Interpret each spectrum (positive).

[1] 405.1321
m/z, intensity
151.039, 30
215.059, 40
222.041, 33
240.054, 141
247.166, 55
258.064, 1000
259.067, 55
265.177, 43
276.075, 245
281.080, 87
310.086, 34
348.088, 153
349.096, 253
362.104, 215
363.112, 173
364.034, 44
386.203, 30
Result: Ion formula probably C24H21O6+. Another ion of the same compound would help confirm this. RT = 3.3 min

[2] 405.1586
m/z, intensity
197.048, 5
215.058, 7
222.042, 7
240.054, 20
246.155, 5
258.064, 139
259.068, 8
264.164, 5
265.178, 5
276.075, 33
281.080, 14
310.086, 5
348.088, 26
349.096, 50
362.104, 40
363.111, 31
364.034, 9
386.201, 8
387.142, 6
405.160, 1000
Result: Precursor loses C3H6 to 363.111, C4H8 to 349.096. No formula scored well. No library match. RT = 3.3 min

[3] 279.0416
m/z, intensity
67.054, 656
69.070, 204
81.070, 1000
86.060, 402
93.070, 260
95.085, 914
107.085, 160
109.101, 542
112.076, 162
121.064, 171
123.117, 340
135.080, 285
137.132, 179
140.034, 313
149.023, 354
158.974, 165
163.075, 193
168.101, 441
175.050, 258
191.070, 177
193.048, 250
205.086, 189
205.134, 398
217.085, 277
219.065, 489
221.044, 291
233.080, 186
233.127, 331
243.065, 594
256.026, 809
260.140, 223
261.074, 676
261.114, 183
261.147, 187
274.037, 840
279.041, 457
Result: Precursor loses HCl to 243.065. Low-mass fragments fit 140.034 C6H6NO3+, 135.080 C9H11O+, 121.064 C8H9O+, 93.070 C7H9+, 81.070 C6H9+, 69.070 C5H9+, 67.054 C5H7+. No formula scored well. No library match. RT = 3.3 min

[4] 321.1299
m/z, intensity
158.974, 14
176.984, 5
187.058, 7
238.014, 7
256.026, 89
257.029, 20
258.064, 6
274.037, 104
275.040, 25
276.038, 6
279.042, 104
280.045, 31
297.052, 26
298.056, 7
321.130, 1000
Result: Composition C15H22NaO6+; not identified further. Another ion of the same compound would help confirm this. RT = 3.3 min

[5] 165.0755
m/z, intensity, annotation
55.054, 80, C4H7+
57.034, 85, C3H5O+
61.028, 83, C2H5O2+
67.054, 74, C5H7+ (CH6O5 lost)
69.033, 1000, C4H5O+ (C2H8O4 lost)
71.049, 73, C4H7O+ (C2H6O4 lost)
72.081, 67, 
79.054, 71, 
81.033, 60, C5H5O+ (CH8O4 lost)
81.070, 74, 
83.049, 380, C5H7O+ (CH6O4 lost)
85.028, 337, C4H5O2+ (C2H8O3 lost)
87.044, 65, C4H7O2+ (C2H6O3 lost)
91.054, 87, 
93.070, 88, 
95.085, 60, 
99.044, 58, C5H7O2+ (CH6O3 lost)
103.039, 180, C4H7O3+ (C2H6O2 lost)
105.070, 418, 
106.073, 66, 
111.044, 251, C6H7O2+ (3 H2O lost)
119.085, 241, 
120.081, 69, 
122.036, 96, 
122.096, 164, 
123.044, 101, 
124.075, 440, 
125.059, 64, 
129.054, 234, C6H9O3+ (2 H2O lost)
137.096, 91, 
138.091, 189, 
139.075, 62, 
147.065, 105, C6H11O4+ (H2O lost)
147.080, 142, 
148.075, 143, 
155.070, 278, 
Result: Ion C6H13O5+, likely [M+H]+ of C6H12O5; structure open. Confidence 0.89. RT = 3.3 min.
Chance of each structure for C6H12O5 [M+H]+: 15% 2-deoxyglucose, O=CCC(O)C(O)C(O)CO | 4% Rhamnose, CC(O)C(O)C(O)C(O)C=O | 4% 2,4,5,6-tetrahydroxyhexanal, O=CC(O)CC(O)C(O)CO | 3% 2-[(1R)-1,2-dihydroxyethyl]oxolane-3,4-diol, OCC(O)C1OCC(O)C1O | 74% not listed

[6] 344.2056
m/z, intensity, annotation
62.060, 43, 
69.033, 103, C4H5O+
81.070, 85, C6H9+
83.049, 40, C5H7O+
84.081, 51, 
86.096, 55, 
95.049, 46, C6H7O+
101.023, 51, C4H5O3+
102.091, 1000, 
105.070, 60, C8H9+
107.085, 85, C8H11+
109.101, 56, C8H13+
111.044, 40, C6H7O2+
119.085, 93, C9H11+
123.044, 53, C7H7O2+
123.116, 226, C9H15+
128.107, 46, 
129.054, 109, C6H9O3+
135.080, 287, C9H11O+
141.054, 41, C7H9O3+
145.101, 67, C11H13+
147.065, 59, C6H11O4+
147.116, 408, C11H15+
151.075, 39, 
157.101, 42, C12H13+
165.076, 152, C6H13O5+
169.049, 37, 
179.070, 44, C10H11O3+
185.132, 41, C14H17+
187.148, 46, C14H19+
240.053, 49, 
244.154, 75, C12H22NO4+
258.064, 409, 
276.075, 108, 
281.080, 100, 
327.195, 88, 
Result: Ion formula probably C17H30NO6+. Confidence 0.73. RT = 3.3 min

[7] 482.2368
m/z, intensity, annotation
57.034, 24, 
61.029, 25, 
69.033, 449, C4H5O+
69.966, 28, 
69.970, 81, 
83.049, 118, C5H7O+
85.028, 104, C4H5O2+
87.044, 52, C4H7O2+
99.044, 28, 
102.091, 57, 
103.039, 27, 
103.061, 134, 
107.085, 173, C8H11+
111.044, 190, C6H7O2+
119.085, 68, C9H11+
128.107, 30, 
129.054, 502, C6H9O3+
135.080, 1000, C9H11O+
136.084, 31, 
139.074, 26, 
147.065, 278, C6H11O4+
151.073, 53, 
165.075, 497, C6H13O5+
184.096, 298, C9H14NO3+
195.099, 27, 
258.064, 31, 
299.073, 60, 
299.148, 31, 
451.194, 24, 
464.194, 31, 
465.209, 115, 
482.237, 74, C24H36NO9+ precursor
Result: Ion formula probably C24H36NO9+. The call may need more than this one scan. Confidence 0.59. RT = 3.3 min

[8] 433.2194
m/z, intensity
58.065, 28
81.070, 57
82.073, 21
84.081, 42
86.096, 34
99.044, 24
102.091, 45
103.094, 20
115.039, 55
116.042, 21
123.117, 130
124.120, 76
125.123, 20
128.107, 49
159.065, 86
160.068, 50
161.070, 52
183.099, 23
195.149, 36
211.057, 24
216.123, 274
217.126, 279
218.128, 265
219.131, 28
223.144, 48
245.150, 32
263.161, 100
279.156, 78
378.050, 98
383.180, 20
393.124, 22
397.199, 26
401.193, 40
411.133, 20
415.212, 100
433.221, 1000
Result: Precursor loses CH4O to 401.193. Low-mass fragments fit 159.065 C7H11O4+, 128.107 C7H14NO+, 123.117 C9H15+, 115.039 C5H7O3+, 102.091 C5H12NO+, 99.044 C5H7O2+, 86.096 C5H12N+, 84.081 C5H10N+, 81.070 C6H9+, 58.065 C3H8N+. Commonly read as 84.081 (lysine or pipecolate immonium), though other structures fit. No formula scored well. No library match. RT = 3.4 min

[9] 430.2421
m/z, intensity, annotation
81.070, 87, C6H9+
84.081, 66, C5H10N+ tetrahydropyridinium (piperidine type)
99.044, 42, C5H7O2+
102.091, 77, C5H12NO+
115.039, 120, C5H7O3+ from *C(=O)CCC(=O)OC
123.117, 258, C9H15+
159.065, 263, C7H11O4+ from *CCOC(=O)CCC(=O)OC
176.091, 40, 
216.122, 1000, C10H18NO4+
217.126, 60, 
242.138, 40, C12H20NO4+
430.242, 291, C21H36NO8+ precursor
Result: Likely COC(=O)CCC(=O)OCCN1C(C)(C)CC(OC(=O)CCC(=O)OC)CC1(C)C (C21H35NO8, [M+H]+). Confidence 0.78. RT = 3.4 min.
Chance of each structure for C21H35NO8 [M+H]+: 78% COC(=O)CCC(=O)OCCN1C(C)(C)CC(OC(=O)CCC(=O)OC)CC1(C)C | 22% not listed

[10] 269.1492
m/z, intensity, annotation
82.065, 27, C5H8N+
83.049, 19, C5H7O+
86.096, 18, C5H12N+
95.085, 16, C7H11+
97.065, 17, C6H9O+
107.085, 16, C8H11+
111.080, 18, C7H11O+
114.055, 39, C5H8NO2+
121.101, 18, 
136.061, 18, 
138.128, 82, C9H16N+
154.047, 71, 
156.065, 44, C7H10NO3+
156.102, 31, C8H14NO2+
163.073, 24, 
177.088, 28, 
178.122, 65, C11H16NO+ (C2H5NO3 lost)
180.102, 47, C10H14NO2+ (C3H7NO2 lost)
194.081, 21, C10H12NO3+ (C3H9NO lost)
196.133, 20, C11H18NO2+ (C2H3NO2 lost)
198.112, 78, C10H16NO3+ (C3H5NO lost)
206.153, 41, 
208.096, 30, C11H14NO3+ (C2H7NO lost)
209.116, 84, C12H17O3+ (CH4N2O lost)
212.078, 47, C9H12N2O4+•
222.111, 21, 
223.144, 302, C12H19N2O2+ (CH2O2 lost)
224.128, 295, C12H18NO3+ (CH3NO lost)
225.131, 24, 
228.060, 196, 
241.154, 115, C12H21N2O3+ (CO lost)
246.071, 141, 
251.125, 23, 
252.123, 58, C13H18NO4+ (NH3 lost)
252.158, 22, 
269.150, 1000, C13H21N2O4+ precursor
Result: Ion formula probably C13H21N2O4+. Confidence 0.77. RT = 3.4 min

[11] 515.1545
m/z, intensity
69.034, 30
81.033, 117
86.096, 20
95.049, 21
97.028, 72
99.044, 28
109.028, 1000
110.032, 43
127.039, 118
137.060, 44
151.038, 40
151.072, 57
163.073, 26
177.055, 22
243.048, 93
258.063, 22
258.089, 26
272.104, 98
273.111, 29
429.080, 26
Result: Low-mass fragments fit 127.039 C6H7O3+, 109.028 C6H5O2+, 97.028 C5H5O2+, 81.033 C5H5O+. No formula scored well. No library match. RT = 3.4 min

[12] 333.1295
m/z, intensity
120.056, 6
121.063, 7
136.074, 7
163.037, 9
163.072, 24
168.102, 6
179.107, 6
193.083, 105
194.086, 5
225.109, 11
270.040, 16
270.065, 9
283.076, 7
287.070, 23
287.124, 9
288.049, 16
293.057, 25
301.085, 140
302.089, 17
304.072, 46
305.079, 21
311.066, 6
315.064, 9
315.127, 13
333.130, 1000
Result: Ion formula probably C16H22NaO6+. This scan alone may not settle the call. RT = 3.4 min

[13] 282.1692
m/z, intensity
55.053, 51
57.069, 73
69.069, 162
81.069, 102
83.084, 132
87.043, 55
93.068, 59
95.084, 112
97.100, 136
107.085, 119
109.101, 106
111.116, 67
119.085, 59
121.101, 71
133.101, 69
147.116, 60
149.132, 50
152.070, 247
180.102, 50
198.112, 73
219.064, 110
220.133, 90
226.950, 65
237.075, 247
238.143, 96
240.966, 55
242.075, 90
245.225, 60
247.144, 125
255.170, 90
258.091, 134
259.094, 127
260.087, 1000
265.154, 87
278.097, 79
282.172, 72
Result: Composition C15H24NO4+; not identified further. This scan alone may not settle the call. Some main peaks are unassigned, so the spectrum may be mixed. RT = 3.4 min

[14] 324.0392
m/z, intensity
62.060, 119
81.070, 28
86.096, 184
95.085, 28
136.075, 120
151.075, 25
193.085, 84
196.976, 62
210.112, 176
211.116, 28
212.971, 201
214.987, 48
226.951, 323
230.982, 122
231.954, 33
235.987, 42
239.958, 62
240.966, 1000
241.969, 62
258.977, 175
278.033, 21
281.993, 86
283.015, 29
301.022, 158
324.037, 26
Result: Low-mass fragments fit 136.075 C8H10NO+, 86.096 C5H12N+, 62.060 C2H8NO+. Commonly read as 86.096 (leucine or isoleucine immonium), though other structures fit. Ranked ion formulas (unconfirmed): C12H16Cl2NO5+ (80% of fragment height). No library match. RT = 3.4 min

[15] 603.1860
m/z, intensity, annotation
258.064, 21, 
336.041, 31, 
345.016, 39, 
360.039, 45, 
377.041, 46, 
378.050, 757, 
379.053, 76, 
405.159, 25, 
420.097, 1000, C25H14N3O4+
421.100, 125, 
Result: Ion formula probably C34H27N4O7+. Another ion of the same compound would help confirm this. Confidence 0.51. RT = 3.5 min

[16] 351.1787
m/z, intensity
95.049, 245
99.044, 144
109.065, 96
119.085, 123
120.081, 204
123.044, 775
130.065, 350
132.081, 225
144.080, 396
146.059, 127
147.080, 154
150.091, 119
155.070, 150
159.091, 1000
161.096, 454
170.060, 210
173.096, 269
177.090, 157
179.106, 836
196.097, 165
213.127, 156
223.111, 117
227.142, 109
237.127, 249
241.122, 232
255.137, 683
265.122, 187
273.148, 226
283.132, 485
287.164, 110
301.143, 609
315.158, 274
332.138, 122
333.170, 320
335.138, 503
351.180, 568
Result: Precursor loses 2 H2O to 315.158, CH2O2 + H2O to 287.164. Low-mass fragments fit 159.091 C10H11N2+, 155.070 C8H11O3+, 150.091 C9H12NO+, 144.080 C10H10N+, 132.081 C9H10N+, 130.065 C9H8N+, 123.044 C7H7O2+, 120.081 C8H10N+, 119.085 C9H11+, 109.065 C7H9O+, 99.044 C5H7O2+, 95.049 C6H7O+. Commonly read as 159.091 (tryptophan immonium), 130.065 (indole methylene), 120.081 (phenylalanine immonium), though other structures fit. No formula scored well. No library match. RT = 3.5 min

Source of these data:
Organism or sample type: Alternaria
Instrument: Q Exactive
Method: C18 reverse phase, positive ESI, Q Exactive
Material: fungal culture extract
Time: 3 weeks
Extract: ethyl acetate
Study: Chemical and Genetic Fungal Diversity
Tags: LCMS, ALTERNARIA
Accession: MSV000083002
